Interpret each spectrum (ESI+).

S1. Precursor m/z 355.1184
> 70 %	291.103
30–70 %	163.038 [C9H7O3+ loss of C11H12O3]; 276.080; 319.089
10–30 %	248.082; 253.083 [C16H13O3+ loss of C4H6O3]; 260.082; 263.093 [C14H15O5+ loss of C6H4O]; 265.055; 275.103; 277.082; 280.071; 292.108; 295.099 [C18H15O4+ loss of C2H4O2]; 323.094 [C19H15O5+ loss of CH4O]; 337.108 [C20H17O5+ loss of H2O]
≤ 10 %	121.064 [C8H9O+]; 187.076 [C12H11O2+ loss of C8H8O4]; 279.085 [C14H15O6+ loss of C6H4]; 289.073 [C15H13O6+ loss of C5H6]; 293.109; 320.100
Annotation: Ion C20H19O6+, likely [M+H]+ of C20H18O6; structure open. Confidence 0.85. Retention 1.2 min.
Candidates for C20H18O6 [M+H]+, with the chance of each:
- COc1cccc2c1C(O)C13C=CC4=C(C(=O)CC(C)(O)C4)C1(O3)C2=O, p=15%
- COc1cccc2c1C(c1ccc3c(c1O)C(=O)CC(C)C3O)OC2=O, p=13%
- COc1cccc2c1C(O)C13C=CC4=C(C(=O)CC(C)C4O)C1(O3)C2=O, p=6%
- Donghaecyclinone C, COc1cccc2c1C(=O)OC2c1c(O)ccc2c1C(=O)CC(C)C2O, p=5%
- something else, p=61%

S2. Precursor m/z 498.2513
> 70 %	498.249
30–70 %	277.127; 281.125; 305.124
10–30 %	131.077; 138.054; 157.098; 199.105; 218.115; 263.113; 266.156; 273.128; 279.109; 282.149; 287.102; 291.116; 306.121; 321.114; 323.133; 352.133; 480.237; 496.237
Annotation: Losses from the precursor: H2O to 480.237. Retention 2.7 min.

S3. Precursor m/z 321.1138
> 70 %	163.038 [C9H7O3+ loss of C11H10O]
10–30 %	143.086 [C11H11+ loss of C9H6O4]; 237.088; 261.090 [C18H13O2+ loss of C2H4O2]; 265.089 [C17H13O3+ loss of C3H4O]; 275.100; 279.105; 293.113; 303.101 [C20H15O3+ loss of H2O]; 321.112 [C20H17O4+ (precursor)]
≤ 10 %	133.027 [C8H5O2+ loss of C12H12O2]; 219.074; 223.079; 233.094 [C17H13O+ loss of C3H4O3]; 247.075 [C17H11O2+ loss of C3H6O2]; 260.087; 263.075; 264.082; 278.088; 283.096 [C17H15O4+ loss of C3H2]; 289.084 [C19H13O3+ loss of CH4O]; 294.116
Annotation: Ion formula probably C20H17O4+. Confidence 0.55. Retention 1.8 min.

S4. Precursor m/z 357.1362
> 70 %	163.039 [C9H7O3+ loss of C11H14O3]
30–70 %	293.119 [C19H17O3+ loss of CH2O2 + H2O]; 321.114 [C20H17O4+ loss of 2 H2O]
10–30 %	171.080 [C12H11O+ loss of C8H10O5]; 179.034 [C9H7O4+ loss of C11H14O2]; 275.107 [C19H15O2+ loss of CH6O4]; 303.102 [C20H15O3+ loss of 3 H2O]
≤ 10 %	133.026 [C8H5O2+]; 135.044; 143.082; 164.041; 260.085; 261.093 [C18H13O2+ loss of C2H8O4]; 263.083; 276.108; 278.095; 279.100 [C18H15O3+ loss of C2H6O3]; 294.119; 304.105; 306.089; 322.117
Annotation: Ion C20H21O6+, likely [M+H]+ of C20H20O6; structure open. Confidence 0.86. Retention 1.7 min.

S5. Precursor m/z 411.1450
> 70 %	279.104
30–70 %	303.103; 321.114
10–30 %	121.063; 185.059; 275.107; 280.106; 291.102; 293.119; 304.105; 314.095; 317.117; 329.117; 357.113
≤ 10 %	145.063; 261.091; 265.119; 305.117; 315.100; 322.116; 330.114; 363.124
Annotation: Ranked ion formulas (unconfirmed): C21H24NaO7+ 0.14. Losses from the precursor: 3 H2O to 357.113, C5H8O4 to 279.104. Retention 3.1 min.

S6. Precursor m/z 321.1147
> 70 %	291.104
10–30 %	224.085; 245.096 [C18H13O+ loss of C2H4O3]; 247.077 [C17H11O2+ loss of C3H6O2]; 248.086; 259.078 [C18H11O2+ loss of C2H6O2]; 275.081; 276.080; 277.112; 288.079; 290.094; 292.106; 303.101 [C20H15O3+ loss of H2O]; 305.117
≤ 10 %	232.086; 249.088; 260.084; 262.098; 263.093; 273.088 [C19H13O2+ loss of CH4O2]; 281.117; 321.119
Annotation: Ion formula probably C20H17O4+. Confidence 0.63. Retention 2.6 min.

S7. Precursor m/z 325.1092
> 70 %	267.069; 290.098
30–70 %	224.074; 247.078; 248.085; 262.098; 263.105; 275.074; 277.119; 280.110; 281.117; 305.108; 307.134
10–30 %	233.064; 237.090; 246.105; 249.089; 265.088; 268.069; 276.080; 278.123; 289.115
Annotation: Ion formula probably C19H17O5+. Some main peaks are unassigned, so the spectrum may be mixed. Retention 3.1 min.

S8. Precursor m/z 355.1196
> 70 %	335.093
30–70 %	163.040 [C9H7O3+ loss of C11H12O3]; 253.079; 267.098; 276.078; 277.083 [C18H13O3+ loss of C2H6O3]; 282.060; 291.101; 293.088; 295.097 [C18H15O4+ loss of C2H4O2]; 307.096 [C19H15O4+ loss of CH4O2]; 309.106; 311.093 [C18H15O5+ loss of C2H4O]; 319.097 [C20H15O4+ loss of 2 H2O]; 337.108 [C20H17O5+ loss of H2O]
10–30 %	263.103; 265.067; 289.084 [C19H13O3+ loss of CH6O3]; 292.087; 294.091; 305.079 [C19H13O4+ loss of CH6O2]; 336.101
Annotation: Composition C20H19O6+; not identified further. Confidence 0.95. Retention 2.4 min.

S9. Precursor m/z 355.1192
> 70 %	255.065 [C15H11O4+ loss of C5H8O2]; 277.087 [C18H13O3+ loss of C2H6O3]; 339.124
30–70 %	281.081 [C17H13O4+ loss of C3H6O2]; 291.102; 294.090; 295.098 [C18H15O4+ loss of C2H4O2]; 319.100; 321.107; 337.109 [C20H17O5+ loss of H2O]
10–30 %	249.086; 256.072; 265.084 [C17H13O3+ loss of C3H6O3]; 267.093; 269.084; 278.090; 279.082; 293.095; 296.099; 303.099; 309.111 [C19H17O4+ loss of CH2O2]; 355.120 [C20H19O6+ (precursor)]
Annotation: Composition C20H19O6+; not identified further. Confidence 0.94. Retention 2.0 min.

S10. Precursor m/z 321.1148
> 70 %	267.067 [C16H11O4+ loss of C4H6]; 279.103 [C18H15O3+ loss of C2H2O]
30–70 %	291.102; 303.103 [C20H15O3+ loss of H2O]
10–30 %	224.050; 241.086 [C15H13O3+ loss of C5H4O]; 247.080; 248.085; 260.084; 261.091 [C18H13O2+ loss of C2H4O2]; 262.097; 263.079; 264.078; 265.088 [C17H13O3+ loss of C3H4O]; 275.102; 277.098; 278.090; 280.107; 290.095; 304.098; 305.089; 321.118
Annotation: Ion C20H17O4+, likely [M+H]+ of C20H16O4; structure open. Confidence 0.73. Retention 3.0 min.

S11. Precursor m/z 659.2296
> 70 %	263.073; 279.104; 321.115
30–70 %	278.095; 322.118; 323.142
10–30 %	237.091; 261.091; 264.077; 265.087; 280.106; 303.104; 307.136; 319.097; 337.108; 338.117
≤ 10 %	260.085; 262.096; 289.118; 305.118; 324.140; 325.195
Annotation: Ranked ion formulas (unconfirmed): C40H35O9+ 0.12. Retention 2.5 min.

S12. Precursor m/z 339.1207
> 70 %	279.101 [C18H15O3+ loss of C2H4O2]
30–70 %	293.116 [C19H17O3+ loss of CH2O2]; 303.103 [C20H15O3+ loss of 2 H2O]; 321.111 [C20H17O4+ loss of H2O]
10–30 %	237.088 [C16H13O2+ loss of C4H6O3]; 239.072 [C15H11O3+ loss of C5H8O2]; 251.102; 253.081; 261.092 [C18H13O2+ loss of C2H6O3]; 262.095; 264.078; 275.107 [C19H15O2+ loss of CH2O2 + H2O]; 277.089 [C18H13O3+ loss of C2H6O2]; 278.094; 280.102; 289.087 [C19H13O3+ loss of CH6O2]; 290.092; 291.095; 296.107; 297.105; 306.100; 319.098
Annotation: Ion C20H19O5+, likely [M+H]+ of C20H18O5; structure open. A better scan would help confirm this. Confidence 0.72. Retention 3.0 min.

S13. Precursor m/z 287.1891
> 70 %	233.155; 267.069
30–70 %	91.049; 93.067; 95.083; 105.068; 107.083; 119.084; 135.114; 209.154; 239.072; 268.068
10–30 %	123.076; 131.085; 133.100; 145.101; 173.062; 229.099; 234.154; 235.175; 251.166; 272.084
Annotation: Losses from the precursor: 2 H2O to 251.166, 3 H2O to 233.155. Retention 2.3 min.

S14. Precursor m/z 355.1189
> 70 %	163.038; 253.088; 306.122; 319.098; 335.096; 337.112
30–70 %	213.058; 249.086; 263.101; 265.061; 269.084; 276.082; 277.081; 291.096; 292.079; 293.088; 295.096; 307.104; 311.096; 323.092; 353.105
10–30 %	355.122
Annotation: Ion formula probably C20H19O6+. A better scan would help confirm this. Retention 2.9 min.

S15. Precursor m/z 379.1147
> 70 %	379.113 [C20H20NaO6+ (precursor)]
10–30 %	253.087 [C16H13O3+ loss of C4H7NaO3]; 377.094
≤ 10 %	238.060; 239.075; 258.044; 261.089; 262.096; 275.093 [C15H15O5+ loss of C5H5NaO]; 277.084; 279.100; 281.082; 293.119 [C19H17O3+ loss of CH3NaO3]; 303.095; 314.051; 317.093; 319.097; 321.116; 323.087 [C17H16NaO5+ loss of C3H4O]; 337.110 [C20H17O5+ loss of H3NaO]; 339.117; 361.105 [C20H18NaO5+ loss of H2O]
Annotation: Ion C20H20NaO6+, likely [M+Na]+ of C20H20O6; structure open. Another ion of the same compound would help confirm this. Confidence 0.71. Retention 2.2 min.

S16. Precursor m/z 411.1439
> 70 %	201.055 [C12H9O3+]
30–70 %	219.065 [C12H11O4+ loss of C11H12O3]
10–30 %	177.055 [C10H9O3+]; 202.058; 263.073 [C17H11O3+ loss of C6H12O4]; 279.103 [C18H15O3+ loss of C5H8O4]; 305.112; 329.116 [C22H17O3+ loss of CH6O4]; 347.127 [C22H19O4+ loss of CH2O2 + H2O]; 357.114 [C23H17O4+ loss of 3 H2O]; 375.124 [C23H19O5+ loss of 2 H2O]; 393.135 [C23H21O6+ loss of H2O]
≤ 10 %	157.062; 173.060 [C11H9O2+]; 220.068; 278.095; 287.107 [C20H15O2+ loss of C3H8O5]; 290.092; 291.100; 301.116; 314.095; 333.104
Annotation: Ion C23H23O7+, likely [M+H]+ of C23H22O7; structure open. Confidence 0.72. Retention 2.0 min.

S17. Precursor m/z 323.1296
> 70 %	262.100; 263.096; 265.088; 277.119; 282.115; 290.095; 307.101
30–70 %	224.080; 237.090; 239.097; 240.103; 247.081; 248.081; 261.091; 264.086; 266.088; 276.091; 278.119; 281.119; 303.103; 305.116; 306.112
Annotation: Ion formula probably C20H19O4+. Some main peaks are unassigned, so the spectrum may be mixed. Retention 2.9 min.

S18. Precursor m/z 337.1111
> 70 %	319.098 [C20H15O4+ loss of H2O]
30–70 %	291.103; 321.114
10–30 %	237.090 [C16H13O2+ loss of C4H4O3]; 253.087 [C16H13O3+ loss of C4H4O2]; 261.092 [C18H13O2+ loss of C2H4O3]; 273.092 [C19H13O2+ loss of CH2O2 + H2O]; 276.081; 277.085 [C18H13O3+ loss of C2H4O2]; 278.092; 279.081; 289.086 [C19H13O3+ loss of CH4O2]; 290.095; 292.104; 293.119 [C19H17O3+ loss of CO2]; 295.099 [C18H15O4+ loss of C2H2O]; 296.104; 297.112; 320.103; 337.110 [C20H17O5+ (precursor)]
≤ 10 %	240.077; 248.084
Annotation: Likely COc1cccc2c1C(=O)c1ccc3c(c1C2=O)C(=O)CC(C)(O)C3 (C20H16O5, [M+H]+). Likely class: Angucyclines. Confidence 0.83. Retention 2.6 min.
Candidates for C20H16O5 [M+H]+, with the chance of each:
- COc1cccc2c1C(=O)c1ccc3c(c1C2=O)C(=O)CC(C)(O)C3, p=83%
- something else, p=17%

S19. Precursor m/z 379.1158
> 70 %	379.115 [C20H20NaO6+ (precursor)]
10–30 %	361.107 [C20H18NaO5+ loss of H2O]
≤ 10 %	119.084; 163.038; 205.094; 214.031; 215.071 [C13H11O3+ loss of C7H9NaO3]; 216.070; 228.256; 237.094; 241.090; 250.064; 271.066; 277.079; 279.101; 293.111; 297.106 [C16H18NaO4+ loss of C4H2O2]; 305.076 [C17H14NaO4+ loss of C3H6O2]; 321.120; 322.114; 339.142; 362.109
Annotation: Ion C20H20NaO6+, likely [M+Na]+ of C20H20O6; structure open. Another ion of the same compound would help confirm this. Confidence 0.79. Retention 1.8 min.

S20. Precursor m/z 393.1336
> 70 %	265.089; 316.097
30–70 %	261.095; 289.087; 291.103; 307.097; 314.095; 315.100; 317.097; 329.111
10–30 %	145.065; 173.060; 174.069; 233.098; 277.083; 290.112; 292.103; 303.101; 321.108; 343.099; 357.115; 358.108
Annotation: Ranked ion formulas (unconfirmed): C15H25N2O8S+ 0.13. Retention 3.2 min.

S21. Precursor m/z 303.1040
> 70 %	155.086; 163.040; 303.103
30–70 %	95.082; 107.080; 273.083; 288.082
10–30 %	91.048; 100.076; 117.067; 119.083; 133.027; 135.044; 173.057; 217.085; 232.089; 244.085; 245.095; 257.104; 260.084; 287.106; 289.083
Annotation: Fragments with one fitting formula: 107.080 C3H11N2O2+. Retention 2.6 min.

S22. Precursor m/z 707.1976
> 70 %	359.095; 367.064; 387.087
30–70 %	265.087; 287.107; 291.104; 293.087; 304.107; 306.118; 307.102; 315.103; 319.098; 322.120; 325.064; 331.100; 349.055; 353.102; 407.115; 521.128; 629.165 [C38H29O7S+ loss of C2H6O3]; 653.168 [C40H29O7S+ loss of 3 H2O]; 671.171 [C40H31O8S+ loss of 2 H2O]
Annotation: Ion C40H35O10S+, likely [M+H]+ of C40H34O10S; structure open. A better scan would help confirm this. Confidence 0.74. Retention 2.9 min.
Candidates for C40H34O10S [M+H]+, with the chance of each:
- Thioangucycline C, COc1cccc2c1C(=O)c1c(Sc3cc4c(c5c3C(O)c3c(OC)cccc3C5O)C(=O)CC(C)(O)C4)cc3c(c1C2=O)C(=O)CC(C)(O)C3, p=40%
- something else, p=60%

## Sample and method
Organism or sample type: Streptomyces sp. QL37
MS platform: microTOF LC
Preparation in this study: Culture extracts diluted 1:10 and analysed by microTOF LC-MS; media controls diluted 1:10 or 1:100.
Sample metadata: genotype: overexpression of SARP under ermE promoter; medium: minimal medium (MM)
Dataset: Streptomyces species QL37 standards
